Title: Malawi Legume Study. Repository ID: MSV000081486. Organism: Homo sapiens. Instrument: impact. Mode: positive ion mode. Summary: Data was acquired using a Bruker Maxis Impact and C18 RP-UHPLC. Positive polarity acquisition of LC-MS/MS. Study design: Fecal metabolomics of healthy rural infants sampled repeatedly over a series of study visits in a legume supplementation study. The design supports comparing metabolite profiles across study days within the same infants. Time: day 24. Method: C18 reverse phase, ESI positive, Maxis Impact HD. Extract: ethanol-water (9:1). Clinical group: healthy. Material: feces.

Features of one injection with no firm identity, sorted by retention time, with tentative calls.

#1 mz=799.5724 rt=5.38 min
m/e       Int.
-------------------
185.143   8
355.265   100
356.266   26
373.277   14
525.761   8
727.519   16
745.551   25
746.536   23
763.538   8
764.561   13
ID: Ion formula probably C48H79O9+. Estimated probability 0.58.
Candidates for C48H78O9 [M+H]+, with the chance of each: CC(CCC(=O)OC1CCC2(C)C(C1)CC(O)C1C2CC(O)C2(C)C(C(C)CCC(=O)O)CCC12)C1CCC2C3C(O)CC4CC(O)CCC4(C)C3CC(O)C12C: 32%; CC(CCC(=O)OC(=O)CCC(C)C1CCC2C3C(O)CC4CC(O)CCC4(C)C3CC(O)C12C)C1CCC2C3C(O)CC4CC(O)CCC4(C)C3CC(O)C12C: 5%; something else: 63%
Assigned peaks: 727.519 C44H71O8+ (loss of C4H8O); 373.277 C24H37O3+; 355.265 C24H35O2+

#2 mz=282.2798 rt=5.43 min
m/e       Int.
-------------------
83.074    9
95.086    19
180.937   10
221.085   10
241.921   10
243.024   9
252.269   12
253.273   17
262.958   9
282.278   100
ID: Likely formula C18H35NO ([M+H]+, ion C18H36NO+).

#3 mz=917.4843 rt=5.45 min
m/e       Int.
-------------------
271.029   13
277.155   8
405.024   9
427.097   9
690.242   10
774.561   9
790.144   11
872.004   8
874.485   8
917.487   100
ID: Ion formula probably C47H74NaO16+. A better scan would help confirm this.

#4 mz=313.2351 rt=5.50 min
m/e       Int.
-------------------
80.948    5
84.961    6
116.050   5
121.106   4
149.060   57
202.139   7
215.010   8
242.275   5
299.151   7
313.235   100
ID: Ion formula probably C18H33O4+. A better scan would help confirm this. Estimated probability 0.83.
Assigned peaks: 313.235 C18H33O4+ (precursor); 149.060 C9H9O2+

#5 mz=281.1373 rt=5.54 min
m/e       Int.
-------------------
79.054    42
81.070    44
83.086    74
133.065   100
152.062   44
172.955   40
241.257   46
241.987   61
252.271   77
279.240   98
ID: Ion formula probably C15H21O5+. A better scan would help confirm this. Much of the strong signal is not assigned to this ion.

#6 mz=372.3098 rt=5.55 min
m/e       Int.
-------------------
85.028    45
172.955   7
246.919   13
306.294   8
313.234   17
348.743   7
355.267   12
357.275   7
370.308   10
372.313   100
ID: Ion formula C21H42NO4+; adduct and structure open. A better scan would help confirm this.

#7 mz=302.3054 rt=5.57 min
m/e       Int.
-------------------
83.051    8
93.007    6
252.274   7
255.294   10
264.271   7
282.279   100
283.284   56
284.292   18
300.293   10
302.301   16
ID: Ion formula probably C18H40NO2+.

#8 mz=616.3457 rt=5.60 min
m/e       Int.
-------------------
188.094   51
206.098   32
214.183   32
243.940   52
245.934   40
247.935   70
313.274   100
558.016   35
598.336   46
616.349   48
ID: Ion formula probably C27H55NO12P+. Much of the strong signal is not assigned to this ion.

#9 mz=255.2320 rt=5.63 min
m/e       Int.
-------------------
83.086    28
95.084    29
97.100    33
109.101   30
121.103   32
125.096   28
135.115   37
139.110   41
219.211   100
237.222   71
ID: Ion formula C16H31O2+; adduct and structure open. A better scan would help confirm this. Estimated probability 0.98.
Assigned peaks: 237.222 C16H29O+ (loss of H2O); 219.211 C16H27+ (loss of 2 H2O); 125.096 C8H13O+; 109.101 C8H13+; 97.100 C7H13+; 83.086 C6H11+

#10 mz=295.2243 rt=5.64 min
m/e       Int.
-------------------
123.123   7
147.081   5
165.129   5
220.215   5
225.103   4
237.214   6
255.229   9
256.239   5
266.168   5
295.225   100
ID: Ion formula probably C18H31O3+. A better scan would help confirm this.

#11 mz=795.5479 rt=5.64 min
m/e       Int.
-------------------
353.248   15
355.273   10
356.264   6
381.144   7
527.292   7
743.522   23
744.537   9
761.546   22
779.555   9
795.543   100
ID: Ion formula probably C39H80NaO14+. Another ion of the same compound would help confirm this.

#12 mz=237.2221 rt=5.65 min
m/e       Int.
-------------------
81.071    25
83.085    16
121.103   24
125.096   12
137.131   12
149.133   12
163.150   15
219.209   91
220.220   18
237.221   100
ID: Likely formula C16H28O ([M+H]+, ion C16H29O+).

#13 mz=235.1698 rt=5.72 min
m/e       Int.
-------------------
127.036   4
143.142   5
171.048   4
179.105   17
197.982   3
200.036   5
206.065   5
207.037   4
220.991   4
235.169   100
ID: Likely formula C15H22O2 ([M+H]+, ion C15H23O2+).

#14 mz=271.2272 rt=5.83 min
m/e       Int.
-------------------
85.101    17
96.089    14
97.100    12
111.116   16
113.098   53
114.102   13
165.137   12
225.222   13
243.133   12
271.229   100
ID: Ion formula probably C16H31O3+.

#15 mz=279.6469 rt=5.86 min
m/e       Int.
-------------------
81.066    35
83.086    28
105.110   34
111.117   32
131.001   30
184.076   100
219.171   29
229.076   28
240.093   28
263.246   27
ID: Formula: undetermined. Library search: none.

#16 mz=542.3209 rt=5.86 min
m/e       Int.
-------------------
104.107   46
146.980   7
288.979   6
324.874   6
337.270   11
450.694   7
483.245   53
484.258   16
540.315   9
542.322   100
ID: Tentatively the lipid LPC 18:2 (C26H50NO7P, [M+Na]+). Estimated probability 0.58.
Assigned peaks: 483.245 C23H41NaO7P+ (loss of C3H9N); 337.270 C19H38NaO3+; 104.107 C5H14NO+

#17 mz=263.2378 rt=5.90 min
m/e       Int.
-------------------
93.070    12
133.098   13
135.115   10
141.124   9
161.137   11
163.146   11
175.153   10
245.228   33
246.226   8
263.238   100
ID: Ion formula C18H31O+; adduct and structure open.

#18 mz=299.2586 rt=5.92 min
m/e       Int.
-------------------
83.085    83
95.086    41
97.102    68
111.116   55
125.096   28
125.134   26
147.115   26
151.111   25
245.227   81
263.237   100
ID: Ion formula C18H35O3+; adduct and structure open. Estimated probability 1.00.
Assigned peaks: 263.237 C18H31O+ (loss of 2 H2O); 245.227 C18H29+ (loss of 3 H2O); 151.111 C10H15O+; 125.096 C8H13O+; 111.116 C8H15+; 97.102 C7H13+; 95.086 C7H11+; 83.085 C6H11+

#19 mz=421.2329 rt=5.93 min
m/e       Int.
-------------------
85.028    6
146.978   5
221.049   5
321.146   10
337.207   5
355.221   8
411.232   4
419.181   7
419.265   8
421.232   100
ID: [M+Na]+ of C18H39O7P; best candidate, uncertain: Tri(butoxyethyl)phosphate, CCCCOCCOP(=O)(OCCOCCCC)OCCOCCCC.

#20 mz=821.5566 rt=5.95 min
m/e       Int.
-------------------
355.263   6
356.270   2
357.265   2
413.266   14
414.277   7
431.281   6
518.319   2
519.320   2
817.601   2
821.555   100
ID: Likely formula C48H78O9 ([M+Na]+, ion C48H78NaO9+). Another ion of the same compound would help confirm this. Estimated probability 0.82.
Assigned peaks: 821.555 C48H78NaO9+ (precursor); 431.281 C26H39O5+

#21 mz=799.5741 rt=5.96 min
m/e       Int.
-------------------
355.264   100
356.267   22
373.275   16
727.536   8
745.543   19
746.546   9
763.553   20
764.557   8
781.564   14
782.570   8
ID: Likely formula C48H78O9 ([M+H]+, ion C48H79O9+). Estimated probability 0.88.
Candidates for C48H78O9 [M+H]+, with the chance of each: CC(CCC(=O)OC1CCC2(C)C(C1)CC(O)C1C2CC(O)C2(C)C(C(C)CCC(=O)O)CCC12)C1CCC2C3C(O)CC4CC(O)CCC4(C)C3CC(O)C12C: 48%; CC(CCC(=O)OC(=O)CCC(C)C1CCC2C3C(O)CC4CC(O)CCC4(C)C3CC(O)C12C)C1CCC2C3C(O)CC4CC(O)CCC4(C)C3CC(O)C12C: 7%; something else: 45%
Assigned peaks: 781.564 C48H77O8+ (loss of H2O); 763.553 C48H75O7+ (loss of 2 H2O); 745.543 C48H73O6+ (loss of 3 H2O); 727.536 C48H71O5+ (loss of H8O4); 373.275 C24H37O3+; 355.264 C24H35O2+

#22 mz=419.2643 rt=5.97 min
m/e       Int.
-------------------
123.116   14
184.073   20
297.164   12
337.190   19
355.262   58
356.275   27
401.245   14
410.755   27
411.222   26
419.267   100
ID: Formula: undetermined. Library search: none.

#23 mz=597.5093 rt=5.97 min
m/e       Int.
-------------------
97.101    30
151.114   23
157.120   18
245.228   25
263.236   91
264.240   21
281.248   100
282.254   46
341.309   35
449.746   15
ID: Ion formula probably C36H69O6+. Estimated probability 0.80.
Assigned peaks: 281.248 C18H33O2+; 263.236 C18H31O+; 245.228 C18H29+; 97.101 C7H13+

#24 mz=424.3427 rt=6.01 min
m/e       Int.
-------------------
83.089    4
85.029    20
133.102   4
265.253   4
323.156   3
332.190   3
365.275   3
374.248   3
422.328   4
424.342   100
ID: Ion formula C25H46NO4+; adduct and structure open.

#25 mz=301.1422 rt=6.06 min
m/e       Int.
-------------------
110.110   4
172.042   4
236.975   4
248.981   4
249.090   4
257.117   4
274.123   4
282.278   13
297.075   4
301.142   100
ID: Ion formula probably C16H22NaO4+. A better scan would help confirm this.

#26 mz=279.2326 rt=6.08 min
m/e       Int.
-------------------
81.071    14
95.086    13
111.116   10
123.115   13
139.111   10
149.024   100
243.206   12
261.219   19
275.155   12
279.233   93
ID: Ion formula C18H31O2+; adduct and structure open.

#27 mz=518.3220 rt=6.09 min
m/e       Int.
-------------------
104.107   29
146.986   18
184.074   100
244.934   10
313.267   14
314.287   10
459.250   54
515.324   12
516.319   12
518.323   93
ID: Ion formula probably C24H50NNaO7P+. Class: Glycerophospholipids. Estimated probability 0.80.
Assigned peaks: 459.250 C21H41NaO7P+ (loss of C3H9N); 314.287 C22H36N+; 104.107 C5H14NO+

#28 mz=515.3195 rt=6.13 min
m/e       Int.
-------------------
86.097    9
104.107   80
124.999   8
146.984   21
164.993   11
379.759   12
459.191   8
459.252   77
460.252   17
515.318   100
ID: By mass alone: 104.107 C5H14NO+, 86.097 C5H12N+. Formula: undetermined. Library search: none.

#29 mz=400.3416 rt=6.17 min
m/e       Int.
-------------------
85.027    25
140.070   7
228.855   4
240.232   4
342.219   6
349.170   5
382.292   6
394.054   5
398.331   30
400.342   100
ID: Ion formula probably C23H46NO4+.

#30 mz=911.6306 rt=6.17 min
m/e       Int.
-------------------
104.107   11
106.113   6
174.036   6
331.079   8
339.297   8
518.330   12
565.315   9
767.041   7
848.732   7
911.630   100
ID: Ion formula probably C45H92NaO16+. Another ion of the same compound would help confirm this.

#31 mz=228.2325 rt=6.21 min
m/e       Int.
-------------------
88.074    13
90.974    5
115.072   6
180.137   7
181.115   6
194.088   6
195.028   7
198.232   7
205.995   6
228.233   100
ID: Ion formula probably C14H30NO+.

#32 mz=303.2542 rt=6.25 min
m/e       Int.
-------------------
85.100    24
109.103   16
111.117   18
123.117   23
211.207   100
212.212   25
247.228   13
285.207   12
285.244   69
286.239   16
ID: Tentatively the lipid MG 14:0 (C17H34O4, [M+H]+). Estimated probability 0.56.
Assigned peaks: 285.244 C17H33O3+ (loss of H2O); 247.228 C14H31O3+ (loss of C3H4O); 211.207 C14H27O+ (loss of C3H8O3); 123.117 C9H15+; 111.117 C8H15+

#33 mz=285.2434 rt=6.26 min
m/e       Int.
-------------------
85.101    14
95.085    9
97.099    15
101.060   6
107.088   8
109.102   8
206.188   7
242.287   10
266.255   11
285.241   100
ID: Ion formula probably C17H33O3+.

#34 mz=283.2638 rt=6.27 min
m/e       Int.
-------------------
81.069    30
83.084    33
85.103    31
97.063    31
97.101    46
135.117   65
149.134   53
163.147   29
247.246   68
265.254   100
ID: Ion formula C18H35O2+; adduct and structure open. A better scan would help confirm this. Estimated probability 0.98.
Assigned peaks: 265.254 C18H33O+ (loss of H2O); 135.117 C10H15+; 97.101 C7H13+; 83.084 C6H11+; 81.069 C6H9+
